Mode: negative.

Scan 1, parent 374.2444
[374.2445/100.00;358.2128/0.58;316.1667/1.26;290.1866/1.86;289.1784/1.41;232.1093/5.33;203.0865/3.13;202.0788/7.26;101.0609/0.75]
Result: Tentatively CC(C)(C)C(=O)Nc1cc(NC(=O)C(C)(C)C)cc(NC(=O)C(C)(C)C)c1 (C21H33N3O3, [M-H]-). This scan alone may not settle the call. RT 59 s. Collision energy 33.
Annotated peaks: 101.0609 = C5H9O2-; 232.1093 = C12H14N3O2- loss of C9H18O; 290.1866 = C16H24N3O2- loss of C5H8O; 316.1667 = C17H22N3O3- loss of C4H10; 358.2128 = C20H28N3O3- loss of CH4; 374.2445 = C21H32N3O3- precursor
Possible structures for C21H33N3O3 [M-H]- (probability): CC(C)(C)C(=O)Nc1cc(NC(=O)C(C)(C)C)cc(NC(=O)C(C)(C)C)c1: 0.59; CC(C)(C)C(=O)Nc1ccc(NC(=O)C(C)(C)C)c(NC(=O)C(C)(C)C)c1: 0.03; something else: 0.38

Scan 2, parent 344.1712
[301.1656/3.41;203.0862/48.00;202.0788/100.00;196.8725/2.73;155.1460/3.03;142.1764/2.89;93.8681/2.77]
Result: Ranked ion formulas (unconfirmed): C16H26NO7- (7% of fragment height). RT 59 s. Collision energy 33.

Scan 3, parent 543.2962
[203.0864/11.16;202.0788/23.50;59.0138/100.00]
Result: Best ion formula, uncertain: C31H43O8-. RT 60 s. Collision energy 33.
Annotated peaks: 59.0138 = C2H3O2-

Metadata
Acquired on: Thermo Orbitrap Exploris 120
Run type: pooled QC
This injection: material: Colon; chromatography: HILIC; ACQUITY UPLC BEH Amide (150 x 2.1 mm, 1.7 μm)
Title: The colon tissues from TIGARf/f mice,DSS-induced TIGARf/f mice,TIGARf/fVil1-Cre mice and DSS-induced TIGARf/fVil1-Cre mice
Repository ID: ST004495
